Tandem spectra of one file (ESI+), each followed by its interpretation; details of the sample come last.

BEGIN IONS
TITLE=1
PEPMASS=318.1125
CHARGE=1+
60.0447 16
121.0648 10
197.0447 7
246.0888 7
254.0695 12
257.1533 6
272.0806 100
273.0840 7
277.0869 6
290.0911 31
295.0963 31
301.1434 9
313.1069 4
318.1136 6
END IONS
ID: By mass alone: 121.0648 C8H9O+, 60.0447 C2H6NO+. Retention 5.8 min.

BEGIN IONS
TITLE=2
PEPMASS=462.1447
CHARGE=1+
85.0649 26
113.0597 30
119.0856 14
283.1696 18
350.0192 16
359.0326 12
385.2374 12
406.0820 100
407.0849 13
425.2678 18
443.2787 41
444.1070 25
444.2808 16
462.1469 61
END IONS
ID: Neutral losses: C4H8 to 406.0820. By mass alone: 119.0856 C9H11+, 113.0597 C6H9O2+, 85.0649 C5H9O+. Retention 5.9 min.

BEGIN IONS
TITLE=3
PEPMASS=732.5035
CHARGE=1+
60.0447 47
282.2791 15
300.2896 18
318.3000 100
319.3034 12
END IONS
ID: Ranked ion formulas (unconfirmed): C42H70NO9+, score 0.66; C35H75NO12P+, score 0.17. If right, neutral C42H69NO9, [M+H]+. If C42H70NO9+: main product ions: 318.3000 C18H40NO3+, 300.2896 C18H38NO2+, 282.2791 C18H36NO+, 60.0447 C2H6NO+. Retention 5.9 min.

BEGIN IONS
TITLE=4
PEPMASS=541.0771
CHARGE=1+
470.0627 5
471.0706 6 C26H15O9+ (C3H2O2 lost)
484.0424 6
485.0921 3
498.0580 20 C27H14O10+•
499.0656 50 C27H15O10+ (C2H2O lost)
500.0691 8
506.1237 4
509.1103 4
513.0816 19 C28H17O10+ (CO lost)
514.0852 3
524.1339 4
526.0524 5
541.0767 100 C29H17O11+ precursor
END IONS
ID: Likely formula C29H16O11 ([M+H]+, ion C29H17O11+). Retention 5.9 min.

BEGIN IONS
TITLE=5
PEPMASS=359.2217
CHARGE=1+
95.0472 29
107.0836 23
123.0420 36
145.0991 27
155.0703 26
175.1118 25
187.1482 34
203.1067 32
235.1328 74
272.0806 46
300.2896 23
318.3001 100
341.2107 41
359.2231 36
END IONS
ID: Ion formula C22H31O4+; adduct and structure open. A better scan would help confirm this. Retention 5.9 min.

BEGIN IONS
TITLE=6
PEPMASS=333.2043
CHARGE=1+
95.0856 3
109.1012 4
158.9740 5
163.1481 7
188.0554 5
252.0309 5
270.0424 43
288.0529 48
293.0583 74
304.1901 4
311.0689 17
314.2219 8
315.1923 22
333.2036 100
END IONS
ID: Tentative composition C18H30NaO4+. Some main peaks are unassigned, so the spectrum may be mixed. Retention 5.9 min.

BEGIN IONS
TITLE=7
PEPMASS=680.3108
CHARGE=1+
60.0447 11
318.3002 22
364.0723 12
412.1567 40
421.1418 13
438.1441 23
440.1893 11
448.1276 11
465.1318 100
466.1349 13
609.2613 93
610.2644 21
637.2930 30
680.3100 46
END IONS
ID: By mass alone: 60.0447 C2H6NO+. Retention 5.9 min.

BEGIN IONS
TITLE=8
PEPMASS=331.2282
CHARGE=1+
69.0700 16 C5H9+
81.0699 24 C6H9+
95.0491 21 C6H7O+
95.0855 26 C7H11+
107.0855 17 C8H11+
109.1012 62 C8H13+
121.1012 21 C9H13+
123.0441 21 C7H7O2+
135.1169 24 C10H15+
141.0547 21 C7H9O3+
191.1795 22 C14H23+
295.2063 30 C21H27O+ (2 H2O lost)
313.2186 100
331.2271 72 C21H31O3+ precursor
END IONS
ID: Ion formula C21H31O3+; adduct and structure open. Class: Prenol lipids. Retention 5.9 min.

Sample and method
Source: Alternaria
Instrument: Q Exactive
Sample: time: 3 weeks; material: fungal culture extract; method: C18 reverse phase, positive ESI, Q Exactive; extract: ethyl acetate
Title: Chemical and Genetic Fungal Diversity
Repository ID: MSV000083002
